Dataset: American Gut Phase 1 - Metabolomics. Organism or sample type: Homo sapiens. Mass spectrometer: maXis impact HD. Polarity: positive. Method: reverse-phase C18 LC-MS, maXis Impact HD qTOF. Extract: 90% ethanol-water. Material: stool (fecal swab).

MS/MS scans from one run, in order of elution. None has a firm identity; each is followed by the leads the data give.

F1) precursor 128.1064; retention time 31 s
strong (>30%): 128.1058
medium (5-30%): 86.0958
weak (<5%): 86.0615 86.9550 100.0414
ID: Ion C7H14NO+, likely [M+H]+ of C7H13NO; structure open. Estimated probability 0.87.
Peak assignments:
m/z 86.0958 C5H12N+
m/z 128.1058 precursor
Structure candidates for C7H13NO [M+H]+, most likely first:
1-acetylpiperidine, CC(=O)N1CCCCC1, p=0.33
N-pent-4-enylacetamide, C=CCCCNC(C)=O, p=0.04
none of these, p=0.63

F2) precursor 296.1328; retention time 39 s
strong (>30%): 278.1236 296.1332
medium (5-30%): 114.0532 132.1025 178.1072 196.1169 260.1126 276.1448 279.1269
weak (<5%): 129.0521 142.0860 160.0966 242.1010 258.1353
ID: Ion C11H22NO8+, likely [M+H]+ of C11H21NO8; structure open. Estimated probability 0.74.
Peak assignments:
m/z 160.0966 C7H14NO3+
m/z 178.1072 C7H16NO4+
m/z 196.1169 C7H18NO5+
m/z 260.1126 C11H18NO6+
m/z 278.1236 C11H20NO7+
m/z 296.1332 precursor
Structure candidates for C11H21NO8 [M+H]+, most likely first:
CN(CC(O)C(O)C(O)C(O)CO)C(=O)CCC(=O)O (in silico), p=0.12
none of these, p=0.88

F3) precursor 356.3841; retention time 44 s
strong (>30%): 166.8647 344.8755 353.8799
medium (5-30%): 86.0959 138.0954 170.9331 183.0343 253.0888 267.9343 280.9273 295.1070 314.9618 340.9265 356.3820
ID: Low-mass fragments fit 86.0959 C5H12N+. No formula scored well. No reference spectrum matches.

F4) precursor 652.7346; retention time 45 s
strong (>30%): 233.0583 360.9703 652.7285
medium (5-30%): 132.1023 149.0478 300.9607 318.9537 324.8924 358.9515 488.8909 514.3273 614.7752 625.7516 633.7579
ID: Likely inorganic or metal-containing ion. Estimated probability 0.65.

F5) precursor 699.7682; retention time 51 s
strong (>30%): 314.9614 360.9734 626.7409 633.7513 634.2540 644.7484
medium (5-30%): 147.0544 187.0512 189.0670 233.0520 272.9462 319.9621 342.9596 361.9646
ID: Likely inorganic or metal-containing ion. Estimated probability 0.65.

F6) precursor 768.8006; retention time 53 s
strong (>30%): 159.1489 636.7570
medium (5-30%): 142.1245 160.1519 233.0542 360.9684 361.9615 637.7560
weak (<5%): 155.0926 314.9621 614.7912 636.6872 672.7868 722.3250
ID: Losses from the precursor: C5H8O4 to 636.7570. Low-mass fragments fit 159.1489 C8H19N2O+. No formula scored well. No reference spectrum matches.

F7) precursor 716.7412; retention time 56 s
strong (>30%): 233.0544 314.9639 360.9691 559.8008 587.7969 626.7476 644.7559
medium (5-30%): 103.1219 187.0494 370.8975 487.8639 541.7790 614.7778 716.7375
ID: Low-mass fragments fit 103.1219 C5H15N2+. No formula scored well. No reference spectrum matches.

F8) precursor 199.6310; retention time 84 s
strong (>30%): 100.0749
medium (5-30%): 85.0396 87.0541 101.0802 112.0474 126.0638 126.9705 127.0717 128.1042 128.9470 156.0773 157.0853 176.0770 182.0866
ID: No formula scored well. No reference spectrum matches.

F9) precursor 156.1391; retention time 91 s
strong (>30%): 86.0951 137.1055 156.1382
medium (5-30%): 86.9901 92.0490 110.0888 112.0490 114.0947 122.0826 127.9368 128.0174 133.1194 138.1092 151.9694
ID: No formula scored well. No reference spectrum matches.

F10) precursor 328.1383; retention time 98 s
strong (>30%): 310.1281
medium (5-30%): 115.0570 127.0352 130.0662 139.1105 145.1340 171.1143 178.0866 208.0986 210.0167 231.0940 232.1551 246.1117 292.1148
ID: Ion C15H22NO7+, likely [M+H]+ of C15H21NO7; structure open. Estimated probability 0.78.
Peak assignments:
m/z 139.1105 C9H15O+
m/z 178.0866 C10H12NO2+
m/z 246.1117 C14H16NO3+
m/z 310.1281 C15H20NO6+

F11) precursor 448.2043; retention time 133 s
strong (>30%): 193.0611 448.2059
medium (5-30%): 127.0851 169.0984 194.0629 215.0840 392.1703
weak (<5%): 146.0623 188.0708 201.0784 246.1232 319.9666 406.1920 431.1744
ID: Losses from the precursor: C2H2O to 406.1920. No formula scored well. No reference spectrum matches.

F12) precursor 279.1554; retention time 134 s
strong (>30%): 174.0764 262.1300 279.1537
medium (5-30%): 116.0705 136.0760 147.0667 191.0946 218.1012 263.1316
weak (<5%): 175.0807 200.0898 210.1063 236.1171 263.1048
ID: Low-mass fragments fit 116.0705 C5H10NO2+. No formula scored well. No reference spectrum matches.

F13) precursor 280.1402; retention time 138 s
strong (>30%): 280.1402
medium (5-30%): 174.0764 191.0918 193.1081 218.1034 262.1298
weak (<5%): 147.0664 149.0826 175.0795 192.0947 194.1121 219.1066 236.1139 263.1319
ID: Ion C12H18N5O3+, likely [M+H]+ of C12H17N5O3; structure open. Estimated probability 0.87.
Peak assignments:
m/z 147.0664 C7H7N4+
m/z 149.0826 C9H11NO+•
m/z 174.0764 C8H8N5+
m/z 191.0918 C9H11N4O+
m/z 193.1081 C9H13N4O+
m/z 218.1034 C10H12N5O+
m/z 236.1139 C10H14N5O2+
m/z 262.1298 C12H16N5O2+
m/z 280.1402 precursor

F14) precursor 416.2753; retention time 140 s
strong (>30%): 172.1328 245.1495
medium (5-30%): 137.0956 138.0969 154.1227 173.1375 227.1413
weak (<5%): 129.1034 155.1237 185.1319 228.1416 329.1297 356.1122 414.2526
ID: Low-mass fragments fit 172.1328 C9H18NO2+, 154.1227 C9H16NO+. Formula candidates: C20H38N3O6+ 0.21. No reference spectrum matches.

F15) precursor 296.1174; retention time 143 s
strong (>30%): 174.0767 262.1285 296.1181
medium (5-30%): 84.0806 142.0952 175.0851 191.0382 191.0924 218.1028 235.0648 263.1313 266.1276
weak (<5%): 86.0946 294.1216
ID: Losses from the precursor: H2S to 262.1285. Low-mass fragments fit 84.0806 C5H10N+. No formula scored well. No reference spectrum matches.

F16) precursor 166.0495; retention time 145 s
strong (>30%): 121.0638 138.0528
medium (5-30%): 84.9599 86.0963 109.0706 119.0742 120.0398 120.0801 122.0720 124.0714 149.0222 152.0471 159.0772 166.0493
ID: Tentative composition C8H8NO3+. This spectrum alone may not be enough to confirm it.

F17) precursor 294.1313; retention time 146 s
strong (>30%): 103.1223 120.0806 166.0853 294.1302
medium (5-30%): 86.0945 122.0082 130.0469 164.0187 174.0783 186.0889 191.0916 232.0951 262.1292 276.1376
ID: Low-mass fragments fit 120.0806 C8H10N+, 103.1223 C5H15N2+. Often a marker: 120.0806 (phenylalanine immonium); isomers are possible. No formula scored well. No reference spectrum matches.

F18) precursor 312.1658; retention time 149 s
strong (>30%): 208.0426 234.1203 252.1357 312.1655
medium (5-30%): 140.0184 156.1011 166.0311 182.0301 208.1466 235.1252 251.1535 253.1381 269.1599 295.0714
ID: Losses from the precursor: HNCO to 269.1599. No formula scored well. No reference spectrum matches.

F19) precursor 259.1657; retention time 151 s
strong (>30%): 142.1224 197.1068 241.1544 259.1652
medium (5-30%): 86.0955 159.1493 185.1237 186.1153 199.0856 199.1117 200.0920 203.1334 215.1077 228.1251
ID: Tentative composition C12H23N2O4+. Estimated probability 0.57.
Peak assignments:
m/z 86.0955 C5H12N+
m/z 142.1224 C8H16NO+
m/z 159.1493 C8H19N2O+
m/z 186.1153 C12H14N2+•
m/z 200.0920 C9H14NO4+
m/z 241.1544 C12H21N2O3+
m/z 259.1652 precursor
Structure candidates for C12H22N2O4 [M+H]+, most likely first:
CCC(=O)NCCCCCNC(=O)CCC(=O)O (in silico), p=0.11
none of these, p=0.89

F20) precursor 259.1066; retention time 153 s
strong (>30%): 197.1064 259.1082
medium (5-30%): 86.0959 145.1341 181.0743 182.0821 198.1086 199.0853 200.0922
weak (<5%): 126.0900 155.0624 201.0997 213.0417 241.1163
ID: Ion C14H15N2O3+, likely [M+H]+ of C14H14N2O3; structure open. Estimated probability 0.78.
Peak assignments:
m/z 181.0743 C12H9N2+
m/z 197.1064 C13H13N2+
m/z 199.0853 C12H11N2O+
m/z 259.1082 precursor

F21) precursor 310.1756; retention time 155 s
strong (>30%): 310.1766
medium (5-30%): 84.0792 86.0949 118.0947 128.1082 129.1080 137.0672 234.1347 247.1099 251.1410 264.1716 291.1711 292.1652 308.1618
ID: Tentative composition C15H24N3O4+.

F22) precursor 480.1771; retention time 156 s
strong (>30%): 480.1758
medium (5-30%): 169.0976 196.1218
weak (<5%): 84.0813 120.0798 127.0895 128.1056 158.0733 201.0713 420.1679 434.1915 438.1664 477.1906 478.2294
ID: Losses from the precursor: C2H2O to 438.1664. Low-mass fragments fit 120.0798 C8H10N+, 84.0813 C5H10N+. Often a marker: 84.0813 (lysine or pipecolate immonium); isomers are possible. No formula scored well. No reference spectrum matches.

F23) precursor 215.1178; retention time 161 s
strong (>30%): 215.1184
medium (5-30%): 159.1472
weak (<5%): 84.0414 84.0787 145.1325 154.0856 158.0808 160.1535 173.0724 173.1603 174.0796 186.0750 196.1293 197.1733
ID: No formula scored well. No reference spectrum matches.

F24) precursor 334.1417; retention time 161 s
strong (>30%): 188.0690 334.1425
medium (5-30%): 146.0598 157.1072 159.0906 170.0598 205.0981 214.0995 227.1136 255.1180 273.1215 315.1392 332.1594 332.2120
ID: Losses from the precursor: C5H7NO3 to 205.0981. Low-mass fragments fit 159.0906 C10H11N2+. No formula scored well. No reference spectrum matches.

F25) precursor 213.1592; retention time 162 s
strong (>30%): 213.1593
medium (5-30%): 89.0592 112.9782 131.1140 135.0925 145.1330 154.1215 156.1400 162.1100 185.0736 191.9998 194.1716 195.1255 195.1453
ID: Ion C11H21N2O2+, likely [M+H]+ of C11H20N2O2; structure open.

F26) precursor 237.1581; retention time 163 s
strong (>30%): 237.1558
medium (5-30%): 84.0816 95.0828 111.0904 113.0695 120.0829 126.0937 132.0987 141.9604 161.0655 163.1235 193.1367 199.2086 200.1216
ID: Tentative composition C11H22N2NaO2+. Another ion of the same compound would help confirm this.

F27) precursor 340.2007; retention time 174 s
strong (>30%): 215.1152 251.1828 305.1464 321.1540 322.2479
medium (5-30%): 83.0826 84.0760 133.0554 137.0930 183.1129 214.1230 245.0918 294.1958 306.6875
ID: Losses from the precursor: CH2O2 to 294.1958. No formula scored well. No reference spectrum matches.

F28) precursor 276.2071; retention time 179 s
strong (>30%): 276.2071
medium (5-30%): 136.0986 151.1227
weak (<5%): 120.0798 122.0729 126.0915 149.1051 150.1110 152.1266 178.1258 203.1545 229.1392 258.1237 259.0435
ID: Low-mass fragments fit 151.1227 C9H15N2+, 126.0915 C7H12NO+, 120.0798 C8H10N+. Often a marker: 120.0798 (phenylalanine immonium); isomers are possible. Formula candidates: C16H26N3O+ 0.22. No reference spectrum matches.

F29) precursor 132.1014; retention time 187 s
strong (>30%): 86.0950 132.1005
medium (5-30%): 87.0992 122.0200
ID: The ion is C6H14NO2+.
